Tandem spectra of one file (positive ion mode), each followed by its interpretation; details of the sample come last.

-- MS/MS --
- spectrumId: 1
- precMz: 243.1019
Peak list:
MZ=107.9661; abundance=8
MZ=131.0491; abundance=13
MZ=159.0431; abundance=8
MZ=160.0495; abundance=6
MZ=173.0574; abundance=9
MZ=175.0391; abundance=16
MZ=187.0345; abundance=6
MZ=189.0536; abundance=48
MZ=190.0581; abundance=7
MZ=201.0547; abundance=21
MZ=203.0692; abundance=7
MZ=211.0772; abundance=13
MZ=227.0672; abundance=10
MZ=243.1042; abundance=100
Precursor loses C3H6 to 201.0547, C5H8 to 175.0391. Ranked ion formulas (unconfirmed): C15H15O3+ 0.80. Under C15H15O3+: assigned ions: 203.0692 C12H11O3+, 201.0547 C12H9O3+, 189.0536 C11H9O3+, 175.0391 C10H7O3+, 159.0431 C10H7O2+, 131.0491 C9H7O+. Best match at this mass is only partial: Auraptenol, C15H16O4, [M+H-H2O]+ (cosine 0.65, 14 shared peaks). It comes off at 816 s.

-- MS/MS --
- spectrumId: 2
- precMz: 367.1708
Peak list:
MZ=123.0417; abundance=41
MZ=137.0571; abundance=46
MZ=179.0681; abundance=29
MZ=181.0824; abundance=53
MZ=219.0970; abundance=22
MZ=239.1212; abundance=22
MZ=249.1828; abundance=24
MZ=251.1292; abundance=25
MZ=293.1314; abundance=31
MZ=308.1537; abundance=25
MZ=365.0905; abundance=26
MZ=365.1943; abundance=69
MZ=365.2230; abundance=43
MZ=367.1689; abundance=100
Unknown. It comes off at 817 s.

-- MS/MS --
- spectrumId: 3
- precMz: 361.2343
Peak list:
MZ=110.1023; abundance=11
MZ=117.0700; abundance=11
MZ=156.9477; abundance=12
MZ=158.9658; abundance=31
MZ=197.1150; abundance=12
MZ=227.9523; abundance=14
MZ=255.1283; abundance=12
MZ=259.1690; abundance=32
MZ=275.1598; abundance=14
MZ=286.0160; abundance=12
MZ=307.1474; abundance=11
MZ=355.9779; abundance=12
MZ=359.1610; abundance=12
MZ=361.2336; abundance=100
Best ion formula, uncertain: C20H34NaO4+. It comes off at 826 s.

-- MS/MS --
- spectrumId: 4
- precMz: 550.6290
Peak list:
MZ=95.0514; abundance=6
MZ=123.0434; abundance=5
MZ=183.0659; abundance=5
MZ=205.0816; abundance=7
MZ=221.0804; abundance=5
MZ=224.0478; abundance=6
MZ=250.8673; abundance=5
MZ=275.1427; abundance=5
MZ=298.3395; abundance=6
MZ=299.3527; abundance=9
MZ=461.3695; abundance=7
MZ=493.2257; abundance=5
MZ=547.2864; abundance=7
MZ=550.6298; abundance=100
Best ion formula, uncertain: C38H80N+. It comes off at 827 s.

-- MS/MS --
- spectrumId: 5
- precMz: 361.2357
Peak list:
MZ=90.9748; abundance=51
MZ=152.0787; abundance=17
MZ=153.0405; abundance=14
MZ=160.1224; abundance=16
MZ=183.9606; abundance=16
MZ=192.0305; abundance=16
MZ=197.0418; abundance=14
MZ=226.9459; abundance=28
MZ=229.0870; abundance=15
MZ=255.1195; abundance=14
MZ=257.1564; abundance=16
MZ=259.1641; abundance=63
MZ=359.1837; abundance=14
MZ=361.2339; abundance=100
Best ion formula, uncertain: C20H34NaO4+. Some main peaks are unassigned, so the spectrum may be mixed. It comes off at 860 s.

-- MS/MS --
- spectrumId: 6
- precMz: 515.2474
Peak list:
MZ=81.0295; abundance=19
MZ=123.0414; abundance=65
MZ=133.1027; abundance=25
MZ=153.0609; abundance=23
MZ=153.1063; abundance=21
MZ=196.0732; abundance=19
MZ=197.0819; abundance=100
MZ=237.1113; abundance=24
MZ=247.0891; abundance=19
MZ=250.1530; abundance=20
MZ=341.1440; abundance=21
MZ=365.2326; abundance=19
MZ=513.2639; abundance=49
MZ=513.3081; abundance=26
Tentatively Lurasidone, O=C1C2C3CCC(C3)C2C(=O)N1CC1CCCCC1CN1CCN(c2nsc3ccccc23)CC1 or a related isomer (C28H36N4O2S, [M+Na]+). A better scan would help confirm this. Confidence 0.63. It comes off at 862 s.
Assigned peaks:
123.0414 C5H8NaO2+
153.0609 C8H11NS+•
196.0732 C11H11NNaO+
237.1113 C12H14N4Na+
247.0891 C13H15N2OS+
250.1530 C11H21N3NaO2+
341.1440 C18H21N4OS+
Candidates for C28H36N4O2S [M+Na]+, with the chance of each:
Lurasidone, O=C1C2C3CCC(C3)C2C(=O)N1CC1CCCCC1CN1CCN(c2nsc3ccccc23)CC1, p=36%
none of these, p=64%

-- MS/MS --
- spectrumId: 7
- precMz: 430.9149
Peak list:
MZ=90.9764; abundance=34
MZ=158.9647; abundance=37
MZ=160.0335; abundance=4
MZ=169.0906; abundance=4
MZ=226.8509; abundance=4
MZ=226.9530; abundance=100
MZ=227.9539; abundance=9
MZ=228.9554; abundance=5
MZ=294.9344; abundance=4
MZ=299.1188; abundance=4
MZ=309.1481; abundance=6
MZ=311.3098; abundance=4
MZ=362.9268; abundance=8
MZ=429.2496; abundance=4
Likely inorganic or metal-containing ion. Confidence 0.80. It comes off at 876 s.

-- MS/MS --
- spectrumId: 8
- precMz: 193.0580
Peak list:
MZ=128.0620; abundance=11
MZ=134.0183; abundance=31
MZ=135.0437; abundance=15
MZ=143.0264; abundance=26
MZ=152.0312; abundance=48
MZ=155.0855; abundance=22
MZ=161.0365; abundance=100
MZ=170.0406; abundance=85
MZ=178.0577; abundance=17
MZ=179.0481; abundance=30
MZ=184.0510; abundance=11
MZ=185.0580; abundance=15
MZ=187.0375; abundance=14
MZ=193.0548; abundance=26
Likely calcium adduct ion: CaC6H17O2S+. Confidence 0.60. It comes off at 883 s.

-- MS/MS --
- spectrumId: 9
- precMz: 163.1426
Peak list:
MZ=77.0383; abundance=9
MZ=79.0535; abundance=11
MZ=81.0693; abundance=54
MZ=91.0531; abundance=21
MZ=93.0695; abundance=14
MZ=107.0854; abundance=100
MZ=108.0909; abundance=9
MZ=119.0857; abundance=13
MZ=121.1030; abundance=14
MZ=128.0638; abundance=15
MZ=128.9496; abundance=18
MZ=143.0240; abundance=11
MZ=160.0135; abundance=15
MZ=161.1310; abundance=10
Not annotated. It comes off at 898 s.

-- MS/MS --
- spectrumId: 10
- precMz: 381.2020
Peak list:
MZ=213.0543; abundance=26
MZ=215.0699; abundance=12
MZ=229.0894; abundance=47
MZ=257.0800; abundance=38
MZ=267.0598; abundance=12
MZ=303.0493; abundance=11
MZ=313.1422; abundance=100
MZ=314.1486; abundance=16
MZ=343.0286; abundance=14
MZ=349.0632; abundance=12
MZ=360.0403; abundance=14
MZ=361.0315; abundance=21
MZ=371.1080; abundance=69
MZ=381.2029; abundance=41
Best ion formula, uncertain: C22H30NaO4+. A better scan would help confirm this. It comes off at 898 s.

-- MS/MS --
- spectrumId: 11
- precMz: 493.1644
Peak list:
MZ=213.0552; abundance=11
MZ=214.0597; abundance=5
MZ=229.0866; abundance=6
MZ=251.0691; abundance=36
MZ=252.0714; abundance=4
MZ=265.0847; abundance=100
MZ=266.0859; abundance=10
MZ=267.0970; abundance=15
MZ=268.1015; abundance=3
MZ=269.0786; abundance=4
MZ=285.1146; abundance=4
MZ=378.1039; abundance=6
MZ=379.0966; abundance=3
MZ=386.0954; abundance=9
C29H26NaO6+; most likely C29H26O6 as [M+Na]+. No structure assigned. Confidence 0.78. It comes off at 899 s.
Assigned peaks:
213.0552 C13H9O3+
229.0866 C14H13O3+

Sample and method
Source: Citrus sinensis
MS platform: maXis 4G
Preparation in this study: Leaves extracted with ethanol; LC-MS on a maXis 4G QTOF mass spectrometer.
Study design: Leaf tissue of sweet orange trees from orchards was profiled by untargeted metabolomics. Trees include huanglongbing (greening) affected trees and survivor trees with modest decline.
Sample: method: maXis 4G LC-MS; material: leaf; extract: ethanol
Title: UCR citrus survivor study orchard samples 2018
